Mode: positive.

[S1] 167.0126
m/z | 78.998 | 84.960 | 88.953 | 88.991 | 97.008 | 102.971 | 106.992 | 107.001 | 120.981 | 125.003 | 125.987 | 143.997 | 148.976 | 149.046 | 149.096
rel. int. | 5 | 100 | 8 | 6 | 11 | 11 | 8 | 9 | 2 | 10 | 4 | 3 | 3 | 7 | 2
Likely calcium adduct ion: CaC5H7N2O2+. Confidence 0.51. tR 4.6 min.

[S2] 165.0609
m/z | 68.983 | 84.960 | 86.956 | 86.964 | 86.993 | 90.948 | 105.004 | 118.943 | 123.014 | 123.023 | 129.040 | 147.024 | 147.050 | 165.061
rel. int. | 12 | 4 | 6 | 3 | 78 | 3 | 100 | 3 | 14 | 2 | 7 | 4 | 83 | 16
Mass differences fit H2O to 147.050, C3H6 to 123.014. tR 4.4 min.

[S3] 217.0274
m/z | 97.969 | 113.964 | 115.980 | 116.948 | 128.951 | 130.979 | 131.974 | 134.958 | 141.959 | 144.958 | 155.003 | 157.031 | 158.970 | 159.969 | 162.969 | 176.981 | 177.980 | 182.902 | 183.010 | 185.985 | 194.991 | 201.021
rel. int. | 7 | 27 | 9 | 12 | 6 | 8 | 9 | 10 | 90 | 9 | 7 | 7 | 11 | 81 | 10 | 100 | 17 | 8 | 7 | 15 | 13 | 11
Likely inorganic or metal-containing ion. Confidence 0.80. tR 4.4 min.

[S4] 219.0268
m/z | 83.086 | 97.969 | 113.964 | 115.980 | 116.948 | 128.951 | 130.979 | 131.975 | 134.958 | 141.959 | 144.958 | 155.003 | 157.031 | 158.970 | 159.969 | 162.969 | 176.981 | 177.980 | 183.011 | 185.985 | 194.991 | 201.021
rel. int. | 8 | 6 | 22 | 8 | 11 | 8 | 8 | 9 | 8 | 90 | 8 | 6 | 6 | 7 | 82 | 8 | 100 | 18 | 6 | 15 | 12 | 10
Likely inorganic or metal-containing ion. Confidence 0.80. tR 4.5 min.

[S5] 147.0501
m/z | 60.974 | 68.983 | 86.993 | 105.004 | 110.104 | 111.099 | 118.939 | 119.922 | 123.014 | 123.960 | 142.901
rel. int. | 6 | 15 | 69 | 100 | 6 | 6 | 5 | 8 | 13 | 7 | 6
Likely magnesium adduct ion: MgC4H11O4+. Confidence 0.79. tR 4.6 min.

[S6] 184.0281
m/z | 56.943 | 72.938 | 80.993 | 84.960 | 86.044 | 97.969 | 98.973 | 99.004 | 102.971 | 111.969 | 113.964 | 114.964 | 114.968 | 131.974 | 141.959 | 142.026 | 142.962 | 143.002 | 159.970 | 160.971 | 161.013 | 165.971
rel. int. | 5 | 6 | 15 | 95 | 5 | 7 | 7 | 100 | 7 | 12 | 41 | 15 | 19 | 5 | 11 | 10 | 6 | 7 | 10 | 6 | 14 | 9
Likely inorganic or metal-containing ion. Confidence 0.80. tR 4.4 min.

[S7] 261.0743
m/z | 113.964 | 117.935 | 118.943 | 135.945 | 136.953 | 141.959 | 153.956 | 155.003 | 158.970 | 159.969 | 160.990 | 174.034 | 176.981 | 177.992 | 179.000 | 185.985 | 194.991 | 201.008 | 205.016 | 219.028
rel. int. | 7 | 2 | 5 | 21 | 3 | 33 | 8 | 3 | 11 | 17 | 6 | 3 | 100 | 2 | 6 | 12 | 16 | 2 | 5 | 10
Likely iron adduct ion: FeC6H20N3O3Na+. Confidence 0.95. tR 4.6 min.

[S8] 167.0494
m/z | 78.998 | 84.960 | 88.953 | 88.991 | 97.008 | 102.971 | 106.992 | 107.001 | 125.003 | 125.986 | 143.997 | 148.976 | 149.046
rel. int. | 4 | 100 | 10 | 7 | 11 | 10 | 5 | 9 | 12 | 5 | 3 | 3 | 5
Likely calcium adduct ion: CaC6H11N2O+. Confidence 0.64. tR 4.5 min.

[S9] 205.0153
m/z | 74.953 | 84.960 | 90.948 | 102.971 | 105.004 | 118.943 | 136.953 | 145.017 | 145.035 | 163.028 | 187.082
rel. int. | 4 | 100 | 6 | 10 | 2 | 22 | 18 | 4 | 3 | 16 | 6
Likely inorganic or metal-containing ion. Confidence 0.80. tR 4.5 min.

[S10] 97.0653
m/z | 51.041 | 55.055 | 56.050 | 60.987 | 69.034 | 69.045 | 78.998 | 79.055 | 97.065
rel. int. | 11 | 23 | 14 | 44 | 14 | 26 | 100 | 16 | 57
Mass differences fit H2O to 79.055, C2H4 to 69.034, C2H2O to 55.055. Small ions: 79.055 C6H7+, 69.045 C3H5N2+, 69.034 C4H5O+, 56.050 C3H6N+, 55.055 C4H7+. tR 4.7 min.

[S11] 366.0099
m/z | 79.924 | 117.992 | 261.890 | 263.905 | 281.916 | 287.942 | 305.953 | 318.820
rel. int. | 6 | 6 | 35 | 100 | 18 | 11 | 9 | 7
Likely inorganic or metal-containing ion. Confidence 0.80. tR 4.6 min.

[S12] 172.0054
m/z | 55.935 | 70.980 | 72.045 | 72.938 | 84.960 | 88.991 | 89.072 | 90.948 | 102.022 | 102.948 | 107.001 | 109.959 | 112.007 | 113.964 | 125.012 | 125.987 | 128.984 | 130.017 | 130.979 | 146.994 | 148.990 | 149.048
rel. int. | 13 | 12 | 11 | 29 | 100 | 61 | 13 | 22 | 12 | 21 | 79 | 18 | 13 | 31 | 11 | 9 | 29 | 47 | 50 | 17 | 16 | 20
Unassigned. tR 4.4 min.

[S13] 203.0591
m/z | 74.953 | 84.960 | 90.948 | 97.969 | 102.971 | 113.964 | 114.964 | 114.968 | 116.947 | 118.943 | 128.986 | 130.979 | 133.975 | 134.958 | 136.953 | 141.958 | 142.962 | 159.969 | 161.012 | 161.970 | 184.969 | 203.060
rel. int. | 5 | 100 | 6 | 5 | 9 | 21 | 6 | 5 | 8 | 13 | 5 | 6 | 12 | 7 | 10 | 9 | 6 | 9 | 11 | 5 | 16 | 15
Likely inorganic or metal-containing ion. Confidence 0.80. tR 4.6 min.

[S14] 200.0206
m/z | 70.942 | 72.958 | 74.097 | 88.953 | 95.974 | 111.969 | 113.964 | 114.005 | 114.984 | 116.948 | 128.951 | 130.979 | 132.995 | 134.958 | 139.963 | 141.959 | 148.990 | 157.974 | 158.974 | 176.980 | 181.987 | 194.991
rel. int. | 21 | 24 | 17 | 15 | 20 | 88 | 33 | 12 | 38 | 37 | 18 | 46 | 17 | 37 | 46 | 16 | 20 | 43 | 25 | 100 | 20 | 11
Likely inorganic or metal-containing ion. Confidence 0.80. tR 4.4 min.

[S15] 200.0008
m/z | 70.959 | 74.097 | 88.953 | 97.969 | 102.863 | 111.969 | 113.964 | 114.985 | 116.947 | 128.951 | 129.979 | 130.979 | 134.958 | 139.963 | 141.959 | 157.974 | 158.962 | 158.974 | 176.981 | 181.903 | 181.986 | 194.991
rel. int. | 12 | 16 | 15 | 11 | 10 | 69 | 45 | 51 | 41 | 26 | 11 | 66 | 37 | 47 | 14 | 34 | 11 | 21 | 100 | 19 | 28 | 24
Likely inorganic or metal-containing ion. Confidence 0.80. tR 4.7 min.

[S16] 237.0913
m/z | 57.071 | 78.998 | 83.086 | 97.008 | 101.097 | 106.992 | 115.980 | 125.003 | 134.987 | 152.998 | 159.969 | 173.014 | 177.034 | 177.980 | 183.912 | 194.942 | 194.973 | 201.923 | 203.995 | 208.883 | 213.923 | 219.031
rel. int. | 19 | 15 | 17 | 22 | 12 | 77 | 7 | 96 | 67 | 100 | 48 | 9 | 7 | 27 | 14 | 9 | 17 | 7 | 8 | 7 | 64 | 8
Small ions: 101.097 C6H13O+, 83.086 C6H11+, 57.071 C4H9+. tR 4.5 min.

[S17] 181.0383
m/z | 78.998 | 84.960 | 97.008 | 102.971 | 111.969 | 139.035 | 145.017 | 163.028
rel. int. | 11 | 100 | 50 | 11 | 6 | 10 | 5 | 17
Likely calcium adduct ion: CaC4H13O5+. Confidence 0.73. tR 4.7 min.

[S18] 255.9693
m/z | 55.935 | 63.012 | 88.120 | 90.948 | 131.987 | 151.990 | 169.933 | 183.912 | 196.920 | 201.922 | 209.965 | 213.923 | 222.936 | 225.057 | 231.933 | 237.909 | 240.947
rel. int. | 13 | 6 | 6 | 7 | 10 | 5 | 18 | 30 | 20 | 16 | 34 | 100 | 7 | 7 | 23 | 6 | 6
Likely inorganic or metal-containing ion. Confidence 0.80. tR 4.4 min.

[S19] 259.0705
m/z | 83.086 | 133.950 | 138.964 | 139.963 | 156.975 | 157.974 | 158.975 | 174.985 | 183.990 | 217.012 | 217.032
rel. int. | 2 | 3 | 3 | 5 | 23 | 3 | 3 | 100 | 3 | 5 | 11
Likely calcium adduct ion: CaC13H17NS+. Confidence 0.56. tR 4.7 min.

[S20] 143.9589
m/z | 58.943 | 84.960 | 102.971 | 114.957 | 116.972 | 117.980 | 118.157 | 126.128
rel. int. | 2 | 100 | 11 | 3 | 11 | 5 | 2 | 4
Likely inorganic or metal-containing ion. Confidence 0.80. tR 4.6 min.

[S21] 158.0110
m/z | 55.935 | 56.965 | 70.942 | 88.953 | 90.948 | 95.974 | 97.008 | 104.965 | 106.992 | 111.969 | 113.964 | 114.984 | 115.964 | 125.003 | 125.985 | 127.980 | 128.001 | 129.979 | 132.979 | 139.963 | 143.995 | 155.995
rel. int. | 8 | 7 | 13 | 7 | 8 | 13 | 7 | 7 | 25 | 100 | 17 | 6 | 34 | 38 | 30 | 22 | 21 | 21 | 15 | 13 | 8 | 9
Likely inorganic or metal-containing ion. Confidence 0.80. tR 4.5 min.

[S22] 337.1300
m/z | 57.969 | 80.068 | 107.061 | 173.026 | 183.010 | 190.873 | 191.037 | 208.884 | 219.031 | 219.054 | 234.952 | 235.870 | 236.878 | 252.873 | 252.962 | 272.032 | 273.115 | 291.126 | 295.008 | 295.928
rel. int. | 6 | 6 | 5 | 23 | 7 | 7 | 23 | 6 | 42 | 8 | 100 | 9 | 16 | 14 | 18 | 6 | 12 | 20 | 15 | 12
Mass differences fit CH2O2 to 291.126, CH2O2 + H2O to 273.115. Small ions: 107.061 C6H7N2+. tR 4.6 min.

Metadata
Mass spectrometer: Q Exactive
Run type: blank
Method: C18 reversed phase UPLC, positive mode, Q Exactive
Dataset: Massive Cotton pos gutcontent faeces
MassIVE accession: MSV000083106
